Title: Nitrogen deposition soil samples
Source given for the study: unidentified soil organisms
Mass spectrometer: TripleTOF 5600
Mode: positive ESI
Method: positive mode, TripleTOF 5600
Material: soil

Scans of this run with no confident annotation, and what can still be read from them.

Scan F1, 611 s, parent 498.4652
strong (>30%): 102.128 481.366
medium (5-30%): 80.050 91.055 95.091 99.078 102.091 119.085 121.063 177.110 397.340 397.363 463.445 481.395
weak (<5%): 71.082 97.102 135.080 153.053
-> Fragments with one fitting formula: 102.128 C6H16N+, 91.055 C7H7+, 80.050 C5H6N+.

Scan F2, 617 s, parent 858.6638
strong (>30%): 678.577 [C42H78O6+•] 678.635 [C47H82O2+•] 696.610 [C42H82NO6+ (C6H10O5 lost)] 805.565 858.654
medium (5-30%): 282.284 449.350 [C24H49O7+] 660.589 664.679 678.610 [C42H80NO5+ (C6H12O6 lost)] 722.523 722.542 [C38H76NO11+ (C10H16 lost)] 858.667 [precursor]
-> A weak lead: HexCer 42:2;O5, C48H91NO11, [M+H]+.

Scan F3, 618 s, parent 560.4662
strong (>30%): 177.128 [C12H17O+] 385.328 542.435 [C35H58O4+•] 542.458 [C35H60NO3+ (H2O lost)]
medium (5-30%): 81.073 95.087 111.119 135.119
-> Ion formula probably C35H62NO4+.

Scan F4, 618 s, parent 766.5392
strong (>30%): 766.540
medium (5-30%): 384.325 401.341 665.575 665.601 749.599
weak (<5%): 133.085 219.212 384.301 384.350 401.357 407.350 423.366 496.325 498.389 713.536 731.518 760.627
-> Ion formula probably C41H77NNaO10+. Another ion of the same compound would help confirm this.

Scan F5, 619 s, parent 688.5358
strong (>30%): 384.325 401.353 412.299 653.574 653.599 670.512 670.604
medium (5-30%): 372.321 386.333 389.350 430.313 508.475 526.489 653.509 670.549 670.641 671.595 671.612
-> Precursor loses C6H10O5 to 526.489, C6H12O6 to 508.475.

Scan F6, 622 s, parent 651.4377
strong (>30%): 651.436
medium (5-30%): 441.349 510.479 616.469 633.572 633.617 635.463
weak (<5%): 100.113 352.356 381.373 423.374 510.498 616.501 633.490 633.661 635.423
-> Composition C39H64KO5+; not identified further. Another ion of the same compound would help confirm this.

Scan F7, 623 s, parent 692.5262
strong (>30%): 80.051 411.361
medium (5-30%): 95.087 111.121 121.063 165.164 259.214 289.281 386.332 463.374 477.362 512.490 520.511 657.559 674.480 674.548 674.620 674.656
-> Fragments with one fitting formula: 165.164 C12H21+, 80.051 C5H6N+.

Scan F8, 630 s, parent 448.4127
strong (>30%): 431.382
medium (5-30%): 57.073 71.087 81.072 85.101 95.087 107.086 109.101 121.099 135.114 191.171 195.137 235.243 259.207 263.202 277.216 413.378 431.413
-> Precursor loses H2O + NH3 to 413.378. Fragments with one fitting formula: 107.086 C8H11+, 95.087 C7H11+, 85.101 C6H13+, 71.087 C5H11+.

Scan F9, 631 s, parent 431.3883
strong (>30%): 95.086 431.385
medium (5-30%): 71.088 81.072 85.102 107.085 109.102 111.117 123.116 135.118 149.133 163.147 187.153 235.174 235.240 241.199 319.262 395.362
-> Fragments with one fitting formula: 149.133 C11H17+, 135.118 C10H15+, 111.117 C8H15+, 109.102 C8H13+, 95.086 C7H11+, 85.102 C6H13+.

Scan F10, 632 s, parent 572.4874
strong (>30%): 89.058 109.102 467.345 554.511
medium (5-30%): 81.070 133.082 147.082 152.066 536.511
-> Ion formula probably C33H66NO6+.

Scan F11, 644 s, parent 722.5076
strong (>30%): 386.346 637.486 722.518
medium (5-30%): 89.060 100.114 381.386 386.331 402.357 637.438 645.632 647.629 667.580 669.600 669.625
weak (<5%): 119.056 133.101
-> Fragments with one fitting formula: 100.114 C6H14N+, 89.060 C4H9O2+.

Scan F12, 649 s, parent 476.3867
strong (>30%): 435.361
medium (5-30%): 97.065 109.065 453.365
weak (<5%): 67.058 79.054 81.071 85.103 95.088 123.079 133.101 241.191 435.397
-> Ranked ion formulas (unconfirmed): C33H50NO+, score 0.70. Top candidate: [M+H]+ of C33H49NO. Assuming C33H50NO+: main product ions: 435.361 C31H47O+, 109.065 C7H9O+, 97.065 C6H9O+, 81.071 C6H9+, 79.054 C6H7+.

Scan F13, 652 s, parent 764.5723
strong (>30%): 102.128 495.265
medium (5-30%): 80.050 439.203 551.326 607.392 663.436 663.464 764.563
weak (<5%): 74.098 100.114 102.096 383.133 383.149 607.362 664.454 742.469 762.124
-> Fragments with one fitting formula: 102.128 C6H16N+, 80.050 C5H6N+.

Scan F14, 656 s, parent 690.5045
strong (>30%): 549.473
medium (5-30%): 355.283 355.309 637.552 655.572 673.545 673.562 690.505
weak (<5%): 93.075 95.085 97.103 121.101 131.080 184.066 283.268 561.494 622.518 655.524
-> Ion formula probably C37H73NO8P+.

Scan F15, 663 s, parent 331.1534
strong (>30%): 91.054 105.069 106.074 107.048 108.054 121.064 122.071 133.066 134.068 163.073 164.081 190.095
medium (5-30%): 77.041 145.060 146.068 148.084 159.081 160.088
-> C19H23O5+; most likely C19H22O5 as [M+H]+. No structure assigned.
